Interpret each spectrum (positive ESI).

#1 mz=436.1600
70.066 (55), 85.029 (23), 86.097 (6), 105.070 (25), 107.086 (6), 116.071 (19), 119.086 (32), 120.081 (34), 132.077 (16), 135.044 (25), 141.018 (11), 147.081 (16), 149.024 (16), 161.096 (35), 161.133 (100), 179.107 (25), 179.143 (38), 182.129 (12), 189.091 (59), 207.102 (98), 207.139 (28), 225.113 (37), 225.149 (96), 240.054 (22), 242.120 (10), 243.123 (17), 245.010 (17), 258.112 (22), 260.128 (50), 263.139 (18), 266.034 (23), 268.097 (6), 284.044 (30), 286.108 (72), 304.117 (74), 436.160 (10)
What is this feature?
Best ion formula, uncertain: C21H26NO9+. Eluted at 2.1 min.
Annotated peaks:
  70.066: C4H8N+
  85.029: C4H5O2+
  86.097: C5H12N+
  105.070: C8H9+
  107.086: C8H11+
  116.071: C5H10NO2+
  119.086: C9H11+
  120.081: C8H10N+
  135.044: C8H7O2+
  141.018: C6H5O4+
  147.081: C10H11O+
  149.024: C8H5O3+
  161.096: C11H13O+
  161.133: C12H17+
  179.107: C11H15O2+
  179.143: C12H19O+
  189.091: C12H13O2+
  207.102: C12H15O3+
  207.139: C13H19O2+
  225.113: C12H17O4+
  225.149: C13H21O3+
  243.123: C12H19O5+
  258.112: C15H16NO3+
  260.128: C15H18NO3+
  268.097: C16H14NO3+
  286.108: C16H16NO4+
  304.117: C16H18NO5+
  436.160: C21H26NO9+ (precursor)

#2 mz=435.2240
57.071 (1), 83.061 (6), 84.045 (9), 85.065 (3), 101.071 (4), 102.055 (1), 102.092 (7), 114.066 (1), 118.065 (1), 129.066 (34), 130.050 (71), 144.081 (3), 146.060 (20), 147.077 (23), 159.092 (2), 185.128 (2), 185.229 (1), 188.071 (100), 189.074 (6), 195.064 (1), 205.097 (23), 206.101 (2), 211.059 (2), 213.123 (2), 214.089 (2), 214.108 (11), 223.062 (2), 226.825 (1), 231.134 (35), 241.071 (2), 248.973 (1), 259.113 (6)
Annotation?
Best ion formula, uncertain: C21H31N4O6+. Eluted at 1.1 min.
Annotated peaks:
  83.061: C4H7N2+
  84.045: C4H6NO+
  101.071: C4H9N2O+
  102.092: C5H12NO+
  129.066: C5H9N2O2+
  130.050: C5H8NO3+
  146.060: C9H8NO+
  147.077: C5H11N2O3+
  188.071: C11H10NO2+
  205.097: C11H13N2O2+
  214.108: C10H16NO4+
  231.134: C10H19N2O4+
  259.113: C19H15O+

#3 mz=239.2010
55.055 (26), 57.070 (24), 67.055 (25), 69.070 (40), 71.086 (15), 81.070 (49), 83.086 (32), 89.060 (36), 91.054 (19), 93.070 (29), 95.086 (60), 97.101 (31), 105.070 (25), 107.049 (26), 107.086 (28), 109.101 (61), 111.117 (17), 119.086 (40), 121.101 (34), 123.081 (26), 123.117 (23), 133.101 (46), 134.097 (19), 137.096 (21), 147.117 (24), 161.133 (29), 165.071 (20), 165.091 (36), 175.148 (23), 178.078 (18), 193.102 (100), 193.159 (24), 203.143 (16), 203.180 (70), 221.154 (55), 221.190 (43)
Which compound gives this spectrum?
Ion formula C15H27O2+; adduct and structure open. Eluted at 4.1 min.
Annotated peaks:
  55.055: C4H7+
  57.070: C4H9+
  67.055: C5H7+
  69.070: C5H9+
  71.086: C5H11+
  81.070: C6H9+
  83.086: C6H11+
  91.054: C7H7+
  93.070: C7H9+
  95.086: C7H11+
  97.101: C7H13+
  105.070: C8H9+
  107.049: C7H7O+
  107.086: C8H11+
  109.101: C8H13+
  111.117: C8H15+
  119.086: C9H11+
  121.101: C9H13+
  123.081: C8H11O+
  123.117: C9H15+
  137.096: C9H13O+
  161.133: C12H17+ loss of C3H10O2
  175.148: C13H19+ loss of C2H8O2
  193.159: C13H21O+ loss of C2H6O
  203.180: C15H23+ loss of 2 H2O
  221.190: C15H25O+ loss of H2O

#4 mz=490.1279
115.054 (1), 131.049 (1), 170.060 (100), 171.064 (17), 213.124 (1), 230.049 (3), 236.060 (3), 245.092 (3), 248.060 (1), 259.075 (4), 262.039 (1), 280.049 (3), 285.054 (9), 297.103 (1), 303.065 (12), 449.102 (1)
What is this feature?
Formula candidates: C22H24N3O8S+ (score 0.18, explains 100%). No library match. Eluted at 2.7 min.

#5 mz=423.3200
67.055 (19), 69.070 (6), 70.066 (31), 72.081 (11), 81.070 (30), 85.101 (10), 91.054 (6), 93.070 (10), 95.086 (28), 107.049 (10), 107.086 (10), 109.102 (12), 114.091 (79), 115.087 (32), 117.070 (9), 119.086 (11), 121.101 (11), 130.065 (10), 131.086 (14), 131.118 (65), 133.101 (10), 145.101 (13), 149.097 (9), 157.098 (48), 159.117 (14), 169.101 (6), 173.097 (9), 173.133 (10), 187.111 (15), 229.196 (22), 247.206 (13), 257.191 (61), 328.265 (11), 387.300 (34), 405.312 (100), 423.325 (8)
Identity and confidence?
C24H43N2O4+; most likely C24H42N2O4 as [M+H]+. No structure assigned. Eluted at 4.2 min.
Annotated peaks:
  67.055: C5H7+
  69.070: C5H9+
  70.066: C4H8N+
  72.081: C4H10N+
  81.070: C6H9+
  85.101: C6H13+
  91.054: C7H7+
  93.070: C7H9+
  95.086: C7H11+
  107.049: C7H7O+
  107.086: C8H11+
  109.102: C8H13+
  114.091: C6H12NO+
  115.087: C5H11N2O+
  117.070: C9H9+
  119.086: C9H11+
  121.101: C9H13+
  130.065: C9H8N+
  131.086: C10H11+
  131.118: C6H15N2O+
  133.101: C10H13+
  145.101: C11H13+
  149.097: C10H13O+
  157.098: C7H13N2O2+
  159.117: C12H15+
  169.101: C13H13+
  173.097: C12H13O+
  173.133: C13H17+
  187.111: C13H15O+
  229.196: C17H25+
  247.206: C17H27O+
  328.265: C22H34NO+ loss of C2H9NO3
  387.300: C24H39N2O2+ loss of 2 H2O
  405.312: C24H41N2O3+ loss of H2O
  423.325: C24H43N2O4+ (precursor)

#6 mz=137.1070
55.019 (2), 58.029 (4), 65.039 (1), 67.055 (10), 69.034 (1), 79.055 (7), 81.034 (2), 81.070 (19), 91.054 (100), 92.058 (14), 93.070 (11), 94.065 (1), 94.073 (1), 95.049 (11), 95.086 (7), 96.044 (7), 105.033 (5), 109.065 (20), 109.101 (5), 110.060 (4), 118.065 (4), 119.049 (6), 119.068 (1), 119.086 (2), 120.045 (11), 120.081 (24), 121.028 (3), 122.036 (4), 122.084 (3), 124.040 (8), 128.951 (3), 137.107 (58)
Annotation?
C8H13N2+; most likely C8H12N2 as [M+H]+. No structure assigned. Eluted at 1.5 min.
Annotated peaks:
  67.055: C5H7+ loss of C3H6N2
  79.055: C6H7+ loss of C2H6N2
  81.070: C6H9+ loss of C2H4N2
  91.054: C7H7+ loss of CH6N2
  93.070: C7H9+ loss of CH4N2
  95.086: C7H11+ loss of CH2N2
  120.081: C8H10N+ loss of NH3
  137.107: C8H13N2+ (precursor)

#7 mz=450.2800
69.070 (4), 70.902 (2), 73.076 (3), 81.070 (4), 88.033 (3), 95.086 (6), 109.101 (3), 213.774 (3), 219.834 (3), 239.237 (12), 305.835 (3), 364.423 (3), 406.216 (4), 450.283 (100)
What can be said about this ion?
Small ions: 109.101 C8H13+, 95.086 C7H11+, 81.070 C6H9+, 73.076 C3H9N2+, 69.070 C5H9+. No formula scored well. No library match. Eluted at 4.6 min.

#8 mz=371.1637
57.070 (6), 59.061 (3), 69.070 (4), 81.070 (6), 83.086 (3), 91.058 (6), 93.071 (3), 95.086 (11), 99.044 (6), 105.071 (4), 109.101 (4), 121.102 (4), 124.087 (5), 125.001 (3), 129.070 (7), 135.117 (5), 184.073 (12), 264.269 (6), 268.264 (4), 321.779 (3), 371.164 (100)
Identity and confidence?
Small ions: 135.117 C10H15+, 129.070 C10H9+, 124.087 C6H10N3+, 121.102 C9H13+, 109.101 C8H13+, 105.071 C8H9+, 99.044 C5H7O2+, 95.086 C7H11+, 93.071 C7H9+, 83.086 C6H11+, 81.070 C6H9+, 69.070 C5H9+, 59.061 C2H7N2+, 57.070 C4H9+. Formula candidates: C17H27N2O5S+ (score 0.18, explains 81%). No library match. Eluted at 5.3 min.

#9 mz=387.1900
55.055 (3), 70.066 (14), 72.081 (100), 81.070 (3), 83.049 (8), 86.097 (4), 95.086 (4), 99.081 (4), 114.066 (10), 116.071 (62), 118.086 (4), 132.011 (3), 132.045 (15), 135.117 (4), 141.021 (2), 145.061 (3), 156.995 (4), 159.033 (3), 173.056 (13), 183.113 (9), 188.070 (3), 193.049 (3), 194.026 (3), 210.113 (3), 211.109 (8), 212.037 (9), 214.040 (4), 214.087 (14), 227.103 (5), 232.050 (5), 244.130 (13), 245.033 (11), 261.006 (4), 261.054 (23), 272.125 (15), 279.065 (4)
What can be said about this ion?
Small ions: 173.056 C6H9N2O4+, 116.071 C5H10NO2+, 114.066 C4H8N3O+, 72.081 C4H10N+, 70.066 C4H8N+. No formula scored well. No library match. Eluted at 1.0 min.

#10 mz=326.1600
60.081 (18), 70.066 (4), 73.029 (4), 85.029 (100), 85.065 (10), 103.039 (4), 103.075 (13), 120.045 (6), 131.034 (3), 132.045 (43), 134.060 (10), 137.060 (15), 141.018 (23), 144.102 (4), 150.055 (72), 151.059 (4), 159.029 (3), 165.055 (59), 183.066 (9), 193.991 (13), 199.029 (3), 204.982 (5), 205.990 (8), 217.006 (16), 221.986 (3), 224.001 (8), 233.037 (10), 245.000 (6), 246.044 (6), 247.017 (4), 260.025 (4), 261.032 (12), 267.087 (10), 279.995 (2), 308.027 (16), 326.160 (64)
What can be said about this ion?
Best ion formula, uncertain: C16H24NO6+. Eluted at 1.3 min.
Annotated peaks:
  60.081: C3H10N+
  70.066: C4H8N+
  85.029: C4H5O2+
  85.065: C5H9O+
  103.039: C4H7O3+
  103.075: C5H11O2+
  120.045: C7H6NO+
  132.045: C8H6NO+
  134.060: C8H8NO+
  137.060: C8H9O2+
  141.018: C6H5O4+
  150.055: C8H8NO2+
  165.055: C9H9O3+
  183.066: C9H11O4+
  267.087: C13H15O6+ loss of C3H9N
  326.160: C16H24NO6+ (precursor)

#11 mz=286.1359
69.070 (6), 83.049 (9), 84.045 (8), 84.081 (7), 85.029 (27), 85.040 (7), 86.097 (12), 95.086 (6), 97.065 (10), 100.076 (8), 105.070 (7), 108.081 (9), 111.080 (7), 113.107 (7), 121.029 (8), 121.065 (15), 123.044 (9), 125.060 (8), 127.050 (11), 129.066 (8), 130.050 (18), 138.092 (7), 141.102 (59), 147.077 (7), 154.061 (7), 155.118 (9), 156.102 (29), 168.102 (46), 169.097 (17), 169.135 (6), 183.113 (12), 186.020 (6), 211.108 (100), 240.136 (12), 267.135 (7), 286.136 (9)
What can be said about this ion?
Small ions: 169.135 C9H17N2O+, 156.102 C8H14NO2+, 155.118 C8H15N2O+, 147.077 C5H11N2O3+, 130.050 C5H8NO3+, 129.066 C5H9N2O2+, 113.107 C6H13N2+, 108.081 C7H10N+, 105.070 C8H9+, 100.076 C5H10NO+, 97.065 C6H9O+, 95.086 C7H11+, 86.097 C5H12N+, 85.040 C3H5N2O+, 85.029 C4H5O2+, 84.081 C5H10N+, 84.045 C4H6NO+, 83.049 C5H7O+, 69.070 C5H9+. No formula scored well. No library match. Eluted at 0.8 min.

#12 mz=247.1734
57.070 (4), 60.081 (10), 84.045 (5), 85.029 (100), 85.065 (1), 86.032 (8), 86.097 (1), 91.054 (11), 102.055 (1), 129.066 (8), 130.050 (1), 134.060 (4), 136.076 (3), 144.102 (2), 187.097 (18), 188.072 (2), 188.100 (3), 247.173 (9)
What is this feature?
Best ion formula, uncertain: C12H24NO4+. The selected precursor is its M+1 isotope peak. Eluted at 1.4 min.

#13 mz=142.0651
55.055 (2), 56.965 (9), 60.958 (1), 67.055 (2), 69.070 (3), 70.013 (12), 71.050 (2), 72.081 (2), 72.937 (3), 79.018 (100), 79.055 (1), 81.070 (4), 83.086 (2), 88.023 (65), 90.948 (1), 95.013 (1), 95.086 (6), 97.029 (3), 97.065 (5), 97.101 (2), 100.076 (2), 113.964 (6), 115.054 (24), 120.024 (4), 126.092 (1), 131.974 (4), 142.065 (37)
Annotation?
Ion formula C10H8N+; adduct and structure open. Possibly formed in the source. Some main peaks are unassigned, so the spectrum may be mixed. Eluted at 3.1 min.

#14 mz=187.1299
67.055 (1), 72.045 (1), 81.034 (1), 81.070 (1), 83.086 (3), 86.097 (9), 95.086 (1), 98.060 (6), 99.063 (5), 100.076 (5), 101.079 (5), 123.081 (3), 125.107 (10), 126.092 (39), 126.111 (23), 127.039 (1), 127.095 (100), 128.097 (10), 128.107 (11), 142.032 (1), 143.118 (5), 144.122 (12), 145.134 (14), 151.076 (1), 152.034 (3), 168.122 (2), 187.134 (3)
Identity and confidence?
Small ions: 128.107 C7H14NO+, 126.092 C7H12NO+, 125.107 C7H13N2+. No formula scored well. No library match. Eluted at 0.8 min.

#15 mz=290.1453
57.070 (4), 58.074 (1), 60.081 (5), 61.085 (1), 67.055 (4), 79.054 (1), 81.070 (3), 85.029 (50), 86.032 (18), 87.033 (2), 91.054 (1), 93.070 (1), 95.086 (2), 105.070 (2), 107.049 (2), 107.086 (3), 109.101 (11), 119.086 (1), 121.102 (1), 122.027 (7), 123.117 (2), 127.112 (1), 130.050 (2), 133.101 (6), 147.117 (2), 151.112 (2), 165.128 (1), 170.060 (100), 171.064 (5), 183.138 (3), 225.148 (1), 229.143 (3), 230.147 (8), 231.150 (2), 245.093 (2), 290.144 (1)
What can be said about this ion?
Small ions: 85.029 C4H5O2+. Often a marker: 85.029 (the acylcarnitine marker); isomers are possible. No formula scored well. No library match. Eluted at 3.0 min.

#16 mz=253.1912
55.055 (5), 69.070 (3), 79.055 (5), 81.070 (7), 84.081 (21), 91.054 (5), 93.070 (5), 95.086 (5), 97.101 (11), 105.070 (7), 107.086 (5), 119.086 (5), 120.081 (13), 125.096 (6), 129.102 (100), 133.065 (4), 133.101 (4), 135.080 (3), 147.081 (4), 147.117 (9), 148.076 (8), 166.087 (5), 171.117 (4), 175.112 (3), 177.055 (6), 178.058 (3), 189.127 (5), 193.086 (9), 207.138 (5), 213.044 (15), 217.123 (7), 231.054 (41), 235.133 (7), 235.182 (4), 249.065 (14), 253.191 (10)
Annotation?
Best ion formula, uncertain: C14H25N2O2+. Eluted at 2.3 min.
Annotated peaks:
  55.055: C4H7+
  79.055: C6H7+
  81.070: C6H9+
  84.081: C5H10N+
  91.054: C7H7+
  93.070: C7H9+
  95.086: C7H11+
  97.101: C7H13+
  105.070: C8H9+
  107.086: C8H11+
  119.086: C9H11+
  120.081: C8H10N+
  125.096: C8H13O+
  129.102: C6H13N2O+
  133.101: C10H13+
  147.117: C11H15+
  166.087: C9H12NO2+ loss of C5H13N
  171.117: C13H15+ loss of CH10N2O2
  189.127: C13H17O+ loss of CH8N2O
  207.138: C13H19O2+ loss of CH6N2
  253.191: C14H25N2O2+ (precursor)

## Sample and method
Organism or sample type: Homo sapiens
Instrument: Q Exactive
Method: C18 positive ESI, Q Exactive
Clinical group: healthy
Extract: methanol
Material: urine
Study: Amerindians UrbanizationGradient
Tags: feces, urine, skin, urban
